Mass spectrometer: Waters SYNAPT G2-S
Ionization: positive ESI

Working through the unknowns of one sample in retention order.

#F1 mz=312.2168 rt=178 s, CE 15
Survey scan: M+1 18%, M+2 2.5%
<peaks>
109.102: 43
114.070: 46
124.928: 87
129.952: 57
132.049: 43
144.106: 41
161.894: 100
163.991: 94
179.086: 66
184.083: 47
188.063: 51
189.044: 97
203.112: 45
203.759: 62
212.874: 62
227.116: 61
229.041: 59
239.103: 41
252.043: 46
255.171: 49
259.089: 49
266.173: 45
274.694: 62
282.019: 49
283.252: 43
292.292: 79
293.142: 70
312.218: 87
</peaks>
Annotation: Best ion formula, uncertain: C17H30NO4+. This scan alone may not settle the call. Some main peaks are unassigned, so the spectrum may be mixed.

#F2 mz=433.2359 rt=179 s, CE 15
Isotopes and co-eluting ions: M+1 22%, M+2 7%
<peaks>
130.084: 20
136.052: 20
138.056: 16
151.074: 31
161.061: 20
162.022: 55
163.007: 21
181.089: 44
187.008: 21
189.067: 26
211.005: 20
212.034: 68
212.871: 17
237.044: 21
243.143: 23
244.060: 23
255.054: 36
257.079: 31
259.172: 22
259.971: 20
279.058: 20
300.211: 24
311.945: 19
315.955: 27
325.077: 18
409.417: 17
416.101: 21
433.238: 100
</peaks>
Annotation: Best ion formula, uncertain: C20H37N2O6S+. This scan alone may not settle the call. Confidence 0.72.
Assigned peaks: 433.238 = C20H37N2O6S+ precursor; 243.143 = C13H23O2S+; 211.005 = C9H7O4S+; 189.067 = C10H9N2O2+; 181.089 = C7H17O3S+; 163.007 = C5H7O4S+; 162.022 = C5H8NO3S+; 161.061 = C10H9O2+; 138.056 = C7H8NO2+

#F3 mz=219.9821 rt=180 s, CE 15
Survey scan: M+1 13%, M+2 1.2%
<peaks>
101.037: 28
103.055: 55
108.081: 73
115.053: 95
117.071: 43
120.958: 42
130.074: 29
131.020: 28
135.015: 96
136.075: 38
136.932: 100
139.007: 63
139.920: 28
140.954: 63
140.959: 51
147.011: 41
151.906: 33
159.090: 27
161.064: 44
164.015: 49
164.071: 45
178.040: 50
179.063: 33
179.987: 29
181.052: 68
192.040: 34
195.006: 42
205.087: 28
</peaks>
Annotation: No confident match or formula.

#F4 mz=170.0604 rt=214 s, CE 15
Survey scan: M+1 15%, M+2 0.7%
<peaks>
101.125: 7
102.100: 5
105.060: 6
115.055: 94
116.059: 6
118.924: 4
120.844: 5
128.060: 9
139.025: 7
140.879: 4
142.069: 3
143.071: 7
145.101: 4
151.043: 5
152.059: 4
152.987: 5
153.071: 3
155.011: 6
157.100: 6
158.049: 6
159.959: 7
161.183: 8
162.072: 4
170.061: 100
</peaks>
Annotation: Best ion formula, uncertain: C11H8NO+. Confidence 0.80.
Assigned peaks: 170.061 = C11H8NO+ precursor; 115.055 = C9H7+ (C2HNO lost)

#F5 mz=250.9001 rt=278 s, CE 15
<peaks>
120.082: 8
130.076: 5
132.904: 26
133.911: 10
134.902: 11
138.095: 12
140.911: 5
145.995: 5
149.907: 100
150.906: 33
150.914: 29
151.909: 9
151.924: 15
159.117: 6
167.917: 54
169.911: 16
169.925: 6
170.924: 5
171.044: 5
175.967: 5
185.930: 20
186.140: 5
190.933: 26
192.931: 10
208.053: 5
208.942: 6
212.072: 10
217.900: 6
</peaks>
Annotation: Reads as inorganic or metal-containing ion. Confidence 0.80. The spectrum may be mixed.

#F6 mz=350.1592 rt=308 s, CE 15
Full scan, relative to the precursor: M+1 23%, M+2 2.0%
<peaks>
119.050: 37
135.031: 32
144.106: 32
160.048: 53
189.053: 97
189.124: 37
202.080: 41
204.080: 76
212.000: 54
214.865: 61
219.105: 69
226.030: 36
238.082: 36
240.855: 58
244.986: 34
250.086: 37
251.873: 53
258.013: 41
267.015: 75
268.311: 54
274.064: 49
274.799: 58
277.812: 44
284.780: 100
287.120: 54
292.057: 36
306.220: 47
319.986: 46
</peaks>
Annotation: Best ion formula, uncertain: C18H24NO6+. This ion alone may not settle the call. Some main peaks are unassigned, so the spectrum may be mixed.

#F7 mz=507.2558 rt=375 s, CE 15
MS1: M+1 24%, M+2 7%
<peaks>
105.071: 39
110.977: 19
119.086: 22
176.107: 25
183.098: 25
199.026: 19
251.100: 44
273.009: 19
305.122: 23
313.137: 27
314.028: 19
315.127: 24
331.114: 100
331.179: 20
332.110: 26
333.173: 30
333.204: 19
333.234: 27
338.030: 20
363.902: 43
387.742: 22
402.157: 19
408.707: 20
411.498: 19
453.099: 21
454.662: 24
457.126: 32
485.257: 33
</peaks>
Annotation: Fragments with one fitting formula: 119.086 C9H11+, 105.071 C8H9+.

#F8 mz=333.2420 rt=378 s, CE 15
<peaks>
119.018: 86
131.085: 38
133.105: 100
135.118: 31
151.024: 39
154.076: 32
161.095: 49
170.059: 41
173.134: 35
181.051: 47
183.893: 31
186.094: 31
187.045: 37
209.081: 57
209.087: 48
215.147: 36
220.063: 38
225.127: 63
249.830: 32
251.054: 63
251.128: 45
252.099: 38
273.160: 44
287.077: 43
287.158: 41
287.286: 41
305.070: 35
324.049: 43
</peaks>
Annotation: Best ion formula, uncertain: C21H33O3+. Some main peaks are unassigned, so the spectrum may be mixed. The spectrum may be mixed.

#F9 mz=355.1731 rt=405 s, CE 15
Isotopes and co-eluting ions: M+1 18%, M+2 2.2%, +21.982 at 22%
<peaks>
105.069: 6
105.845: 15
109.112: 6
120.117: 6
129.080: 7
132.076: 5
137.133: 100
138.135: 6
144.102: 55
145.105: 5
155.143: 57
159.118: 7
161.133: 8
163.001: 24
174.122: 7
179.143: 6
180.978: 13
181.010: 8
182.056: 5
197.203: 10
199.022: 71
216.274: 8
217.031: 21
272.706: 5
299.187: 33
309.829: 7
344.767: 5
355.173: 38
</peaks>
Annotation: Likely formula C16H28O7 ([M+Na]+, ion C16H28NaO7+). This scan alone may not settle the call. Confidence 0.80.
Assigned peaks: 355.173 = C16H28NaO7+ precursor; 217.031 = C6H10NaO7+; 199.022 = C6H8NaO6+; 181.010 = C6H6NaO5+; 179.143 = C12H19O+; 161.133 = C12H17+; 159.118 = C12H15+; 155.143 = C10H19O+; 137.133 = C10H17+
Possible structures for C16H28O7 [M+Na]+ (probability): CC1CCC(C(C)C)C(OC2OC(C(=O)O)C(O)C(O)C2O)C1 (0.23); not listed (0.77)

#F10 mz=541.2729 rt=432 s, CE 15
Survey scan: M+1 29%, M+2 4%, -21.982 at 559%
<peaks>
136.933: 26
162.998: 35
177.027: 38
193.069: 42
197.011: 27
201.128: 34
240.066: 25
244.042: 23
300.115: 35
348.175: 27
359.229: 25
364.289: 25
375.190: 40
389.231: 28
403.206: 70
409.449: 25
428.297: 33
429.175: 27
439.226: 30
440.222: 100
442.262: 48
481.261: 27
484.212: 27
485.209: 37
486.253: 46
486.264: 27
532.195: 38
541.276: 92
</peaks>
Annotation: Precursor loses C4H8 to 485.209.

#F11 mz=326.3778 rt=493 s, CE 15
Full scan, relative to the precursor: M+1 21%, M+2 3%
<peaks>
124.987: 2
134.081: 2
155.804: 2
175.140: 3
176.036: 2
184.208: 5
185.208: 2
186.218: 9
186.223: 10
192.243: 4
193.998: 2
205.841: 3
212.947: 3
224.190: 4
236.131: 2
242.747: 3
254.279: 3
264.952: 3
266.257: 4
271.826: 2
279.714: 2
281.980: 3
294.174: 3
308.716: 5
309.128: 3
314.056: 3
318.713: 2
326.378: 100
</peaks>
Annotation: Best ion formula, uncertain: C22H48N+.

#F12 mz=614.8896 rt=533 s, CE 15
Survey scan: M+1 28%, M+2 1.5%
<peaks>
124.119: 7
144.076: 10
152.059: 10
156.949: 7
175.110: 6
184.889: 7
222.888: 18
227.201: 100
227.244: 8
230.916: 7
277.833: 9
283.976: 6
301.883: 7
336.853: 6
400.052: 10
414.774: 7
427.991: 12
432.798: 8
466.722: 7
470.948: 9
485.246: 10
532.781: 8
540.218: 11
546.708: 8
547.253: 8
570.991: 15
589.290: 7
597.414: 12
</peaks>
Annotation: Fragments with one fitting formula: 144.076 C5H10N3O2+.

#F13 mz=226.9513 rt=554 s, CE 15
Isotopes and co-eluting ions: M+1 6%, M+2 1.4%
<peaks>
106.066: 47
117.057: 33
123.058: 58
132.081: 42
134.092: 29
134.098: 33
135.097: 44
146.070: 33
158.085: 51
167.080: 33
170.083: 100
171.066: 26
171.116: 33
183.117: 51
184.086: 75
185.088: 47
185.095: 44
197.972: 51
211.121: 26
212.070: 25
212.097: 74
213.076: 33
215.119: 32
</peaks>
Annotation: Unassigned.

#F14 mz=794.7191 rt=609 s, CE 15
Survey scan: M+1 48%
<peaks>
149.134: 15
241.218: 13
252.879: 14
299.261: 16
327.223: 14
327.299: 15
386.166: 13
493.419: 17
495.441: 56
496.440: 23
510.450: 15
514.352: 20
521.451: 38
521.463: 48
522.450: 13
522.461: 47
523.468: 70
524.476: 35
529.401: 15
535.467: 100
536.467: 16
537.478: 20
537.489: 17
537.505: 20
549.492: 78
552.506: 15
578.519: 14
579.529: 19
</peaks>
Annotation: Best ion formula, uncertain: C49H96NO6+.

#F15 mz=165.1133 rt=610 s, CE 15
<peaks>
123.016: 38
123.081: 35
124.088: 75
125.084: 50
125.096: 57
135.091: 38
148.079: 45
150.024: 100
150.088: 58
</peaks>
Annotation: Best ion formula, uncertain: C8H13N4+. This ion alone may not settle the call. Some main peaks are unassigned, so the spectrum may be mixed. The spectrum may be mixed.

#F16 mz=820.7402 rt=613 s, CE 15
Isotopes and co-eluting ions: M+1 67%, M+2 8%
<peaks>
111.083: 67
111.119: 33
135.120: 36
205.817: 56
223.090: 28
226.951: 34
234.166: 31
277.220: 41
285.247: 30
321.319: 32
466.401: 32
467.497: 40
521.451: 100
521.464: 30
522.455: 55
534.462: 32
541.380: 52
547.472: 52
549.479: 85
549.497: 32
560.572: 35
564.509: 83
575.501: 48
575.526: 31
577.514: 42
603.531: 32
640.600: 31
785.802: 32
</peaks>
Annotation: Best ion formula, uncertain: C51H98NO6+.

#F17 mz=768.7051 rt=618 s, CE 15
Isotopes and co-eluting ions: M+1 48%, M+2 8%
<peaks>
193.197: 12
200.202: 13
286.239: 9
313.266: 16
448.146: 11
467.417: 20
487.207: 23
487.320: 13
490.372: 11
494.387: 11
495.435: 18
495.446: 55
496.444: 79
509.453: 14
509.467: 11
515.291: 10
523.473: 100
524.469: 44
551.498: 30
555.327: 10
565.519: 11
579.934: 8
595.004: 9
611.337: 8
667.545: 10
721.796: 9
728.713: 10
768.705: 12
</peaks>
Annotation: Ion formula C47H94NO6+; adduct and structure open.

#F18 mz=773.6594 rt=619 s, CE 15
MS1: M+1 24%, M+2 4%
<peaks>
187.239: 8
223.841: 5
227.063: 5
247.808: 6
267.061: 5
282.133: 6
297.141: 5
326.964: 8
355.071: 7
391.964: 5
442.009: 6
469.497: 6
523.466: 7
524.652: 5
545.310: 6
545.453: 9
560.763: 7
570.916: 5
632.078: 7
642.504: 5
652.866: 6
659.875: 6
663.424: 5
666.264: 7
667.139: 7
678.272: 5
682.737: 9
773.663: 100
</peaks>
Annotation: Ion formula C47H90NaO6+; adduct and structure open. This ion alone may not settle the call.

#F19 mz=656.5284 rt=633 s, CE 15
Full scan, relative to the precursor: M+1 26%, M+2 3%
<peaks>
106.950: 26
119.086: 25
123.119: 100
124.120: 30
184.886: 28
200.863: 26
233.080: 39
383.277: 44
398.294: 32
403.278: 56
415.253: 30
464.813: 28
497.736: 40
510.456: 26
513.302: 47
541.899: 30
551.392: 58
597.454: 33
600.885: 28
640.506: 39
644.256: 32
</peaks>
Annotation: Precursor loses C3H9N to 597.454. Fragments with one fitting formula: 119.086 C9H11+.
